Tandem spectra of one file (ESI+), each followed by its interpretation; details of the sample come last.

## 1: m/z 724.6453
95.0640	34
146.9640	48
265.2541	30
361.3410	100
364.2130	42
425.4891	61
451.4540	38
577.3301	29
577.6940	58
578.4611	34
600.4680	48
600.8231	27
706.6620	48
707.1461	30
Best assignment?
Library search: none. No formula scored well. tR 36.1 min.

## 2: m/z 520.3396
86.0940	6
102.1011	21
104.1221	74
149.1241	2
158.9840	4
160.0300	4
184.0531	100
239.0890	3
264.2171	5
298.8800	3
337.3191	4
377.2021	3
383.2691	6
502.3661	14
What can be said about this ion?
Ion formula C26H51NO7P+; adduct and structure open. A better scan would help confirm this. tR 36.1 min.

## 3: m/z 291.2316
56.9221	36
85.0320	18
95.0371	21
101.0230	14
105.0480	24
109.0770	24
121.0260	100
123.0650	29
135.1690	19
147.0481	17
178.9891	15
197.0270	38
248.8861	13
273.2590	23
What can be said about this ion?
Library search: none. No formula scored well. tR 36.1 min.

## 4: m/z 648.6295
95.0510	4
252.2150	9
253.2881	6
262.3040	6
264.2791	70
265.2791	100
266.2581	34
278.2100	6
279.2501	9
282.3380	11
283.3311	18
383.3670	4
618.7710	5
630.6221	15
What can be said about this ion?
Ion formula probably C42H82NO3+. tR 36.1 min.

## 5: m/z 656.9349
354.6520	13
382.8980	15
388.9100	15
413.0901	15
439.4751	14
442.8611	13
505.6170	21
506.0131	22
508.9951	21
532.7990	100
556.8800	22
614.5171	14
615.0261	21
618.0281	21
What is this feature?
Likely inorganic or metal-containing ion. Estimated probability 0.65. tR 36.1 min.

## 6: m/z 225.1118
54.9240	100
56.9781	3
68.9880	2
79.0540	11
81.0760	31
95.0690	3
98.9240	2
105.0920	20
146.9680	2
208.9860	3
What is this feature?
Ion formula C12H17O4+; adduct and structure open. A better scan would help confirm this. tR 36.1 min.

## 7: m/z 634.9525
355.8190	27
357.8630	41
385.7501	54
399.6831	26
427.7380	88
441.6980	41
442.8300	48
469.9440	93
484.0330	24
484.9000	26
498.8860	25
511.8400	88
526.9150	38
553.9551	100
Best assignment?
Likely inorganic or metal-containing ion. Estimated probability 0.65. tR 36.1 min.

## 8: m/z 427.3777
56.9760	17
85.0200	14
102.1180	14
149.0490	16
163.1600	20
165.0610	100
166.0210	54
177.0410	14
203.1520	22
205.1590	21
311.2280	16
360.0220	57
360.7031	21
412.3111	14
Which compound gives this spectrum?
Ion formula C26H51O4+; adduct and structure open. A better scan would help confirm this. Much of the strong signal is not assigned to this ion. tR 36.1 min.

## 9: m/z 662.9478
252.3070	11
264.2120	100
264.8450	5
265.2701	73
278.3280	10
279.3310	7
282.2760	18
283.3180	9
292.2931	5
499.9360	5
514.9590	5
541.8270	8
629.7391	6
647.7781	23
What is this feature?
Likely inorganic or metal-containing ion. A better scan would help confirm this. Estimated probability 0.70. tR 36.2 min.

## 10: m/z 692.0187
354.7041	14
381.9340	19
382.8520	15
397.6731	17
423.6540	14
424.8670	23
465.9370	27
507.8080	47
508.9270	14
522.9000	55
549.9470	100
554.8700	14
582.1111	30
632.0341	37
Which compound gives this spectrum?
Likely inorganic or metal-containing ion. Estimated probability 0.65. tR 36.2 min.

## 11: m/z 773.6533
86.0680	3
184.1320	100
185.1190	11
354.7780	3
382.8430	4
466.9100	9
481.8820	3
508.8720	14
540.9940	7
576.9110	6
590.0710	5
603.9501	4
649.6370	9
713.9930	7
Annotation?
Tentatively the lipid SM 39:1;O2 (C44H89N2O6P, [M+H]+). Estimated probability 0.57. tR 36.2 min.
Peak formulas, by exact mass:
  m/z 184.1320 C10H18NO2+

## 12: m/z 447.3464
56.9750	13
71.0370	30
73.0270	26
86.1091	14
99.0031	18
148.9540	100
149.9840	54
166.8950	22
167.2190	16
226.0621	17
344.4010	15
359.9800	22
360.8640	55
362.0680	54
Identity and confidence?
Ion formula probably C28H47O4+. A better scan would help confirm this. Much of the strong signal is not assigned to this ion. tR 36.2 min.

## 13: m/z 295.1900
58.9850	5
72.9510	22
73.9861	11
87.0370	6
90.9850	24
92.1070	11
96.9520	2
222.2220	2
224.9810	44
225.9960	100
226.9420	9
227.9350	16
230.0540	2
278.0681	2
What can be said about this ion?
Likely siloxane background ion. A better scan would help confirm this. Estimated probability 0.93. tR 36.2 min.

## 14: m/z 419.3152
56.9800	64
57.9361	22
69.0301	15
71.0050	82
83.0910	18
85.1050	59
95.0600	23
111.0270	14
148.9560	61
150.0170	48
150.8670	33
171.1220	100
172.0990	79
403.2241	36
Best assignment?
Ion formula probably C26H43O4+. Much of the strong signal is not assigned to this ion. tR 36.2 min.

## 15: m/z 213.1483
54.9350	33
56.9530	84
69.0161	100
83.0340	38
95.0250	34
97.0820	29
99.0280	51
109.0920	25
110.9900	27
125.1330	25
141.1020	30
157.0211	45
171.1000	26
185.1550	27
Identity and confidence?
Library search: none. No formula scored well. Precursor loses C3H6 to 171.1000. tR 36.2 min.

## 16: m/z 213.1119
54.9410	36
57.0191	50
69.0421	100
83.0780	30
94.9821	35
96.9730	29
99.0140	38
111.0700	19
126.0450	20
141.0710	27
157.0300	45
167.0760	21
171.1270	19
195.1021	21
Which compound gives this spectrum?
Ion formula probably C11H17O4+. Much of the strong signal is not assigned to this ion. tR 36.2 min.

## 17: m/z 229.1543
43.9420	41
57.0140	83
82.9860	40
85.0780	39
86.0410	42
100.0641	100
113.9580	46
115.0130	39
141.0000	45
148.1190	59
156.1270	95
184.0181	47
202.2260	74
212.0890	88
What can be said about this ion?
Ion formula probably C11H21N2O3+. A better scan would help confirm this. Much of the strong signal is not assigned to this ion. tR 36.2 min.

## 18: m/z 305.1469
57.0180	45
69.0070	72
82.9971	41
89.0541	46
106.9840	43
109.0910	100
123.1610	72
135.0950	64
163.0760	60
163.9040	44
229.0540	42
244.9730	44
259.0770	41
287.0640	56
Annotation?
Ion formula probably C14H22N2NaO4+. This ion alone may not settle the call. Much of the strong signal is not assigned to this ion. tR 36.2 min.

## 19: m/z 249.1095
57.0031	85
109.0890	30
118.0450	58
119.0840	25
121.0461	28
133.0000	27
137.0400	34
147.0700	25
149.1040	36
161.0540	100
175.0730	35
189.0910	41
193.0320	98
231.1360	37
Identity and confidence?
Ion formula probably C12H18NaO4+. This ion alone may not settle the call. Much of the strong signal is not assigned to this ion. tR 36.2 min.

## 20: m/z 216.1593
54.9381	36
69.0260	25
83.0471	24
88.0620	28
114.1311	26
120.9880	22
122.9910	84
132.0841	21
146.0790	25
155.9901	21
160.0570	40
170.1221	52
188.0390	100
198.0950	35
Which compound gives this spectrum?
Likely formula C11H21NO3 ([M+H]+, ion C11H22NO3+). Much of the strong signal is not assigned to this ion. tR 36.2 min.

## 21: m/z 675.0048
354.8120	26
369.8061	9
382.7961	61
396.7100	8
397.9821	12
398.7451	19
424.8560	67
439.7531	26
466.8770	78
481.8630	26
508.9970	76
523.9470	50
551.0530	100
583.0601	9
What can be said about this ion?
Likely inorganic or metal-containing ion. Estimated probability 0.65. tR 36.2 min.

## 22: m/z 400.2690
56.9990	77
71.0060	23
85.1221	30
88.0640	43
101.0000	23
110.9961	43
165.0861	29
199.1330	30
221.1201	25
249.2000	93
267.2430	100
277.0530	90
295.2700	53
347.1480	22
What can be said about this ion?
Ion formula probably C21H38NO6+. A better scan would help confirm this. Much of the strong signal is not assigned to this ion. tR 36.2 min.

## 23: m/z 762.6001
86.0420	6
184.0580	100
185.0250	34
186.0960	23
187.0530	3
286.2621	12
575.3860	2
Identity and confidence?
Likely formula C42H85NO8P ([M]+, ion C42H85NO8P+). tR 36.2 min.

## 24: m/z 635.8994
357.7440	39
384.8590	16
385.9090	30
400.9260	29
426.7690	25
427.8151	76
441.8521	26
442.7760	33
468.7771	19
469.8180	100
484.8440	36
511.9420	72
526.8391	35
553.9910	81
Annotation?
Likely inorganic or metal-containing ion. Estimated probability 0.65. tR 36.2 min.

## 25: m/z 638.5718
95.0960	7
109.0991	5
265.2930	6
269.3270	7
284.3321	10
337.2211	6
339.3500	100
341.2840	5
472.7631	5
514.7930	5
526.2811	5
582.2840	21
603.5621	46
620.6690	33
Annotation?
Ion formula probably C39H76NO5+. tR 36.2 min.

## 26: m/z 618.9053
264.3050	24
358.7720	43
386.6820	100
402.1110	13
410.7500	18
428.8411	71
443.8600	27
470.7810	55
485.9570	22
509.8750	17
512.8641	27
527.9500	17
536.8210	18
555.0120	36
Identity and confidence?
Likely inorganic or metal-containing ion. Estimated probability 0.65. tR 36.2 min.

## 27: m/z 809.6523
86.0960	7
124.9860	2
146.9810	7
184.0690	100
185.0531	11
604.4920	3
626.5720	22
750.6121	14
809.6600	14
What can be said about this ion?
Ion formula probably C47H90N2O6P+. tR 36.3 min.

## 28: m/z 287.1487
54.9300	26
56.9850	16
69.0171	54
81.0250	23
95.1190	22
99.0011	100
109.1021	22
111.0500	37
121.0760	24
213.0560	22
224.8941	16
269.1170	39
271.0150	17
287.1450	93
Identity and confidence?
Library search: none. No formula scored well. tR 36.3 min.

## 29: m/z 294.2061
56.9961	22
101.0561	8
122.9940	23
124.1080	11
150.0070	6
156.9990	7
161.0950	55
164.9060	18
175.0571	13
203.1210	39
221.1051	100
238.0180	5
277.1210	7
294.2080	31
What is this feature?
Ion formula probably C17H28NO3+. tR 36.3 min.

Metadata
Source: Homo sapiens
Acquired on: Orbitrap Eclipse
Preparation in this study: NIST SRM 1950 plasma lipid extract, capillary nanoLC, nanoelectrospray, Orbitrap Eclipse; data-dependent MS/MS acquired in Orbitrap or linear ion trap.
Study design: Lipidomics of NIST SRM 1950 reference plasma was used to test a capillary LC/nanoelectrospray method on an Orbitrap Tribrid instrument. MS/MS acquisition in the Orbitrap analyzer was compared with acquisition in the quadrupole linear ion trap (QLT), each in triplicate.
Method: MS/MS in quadrupole linear ion trap
Material: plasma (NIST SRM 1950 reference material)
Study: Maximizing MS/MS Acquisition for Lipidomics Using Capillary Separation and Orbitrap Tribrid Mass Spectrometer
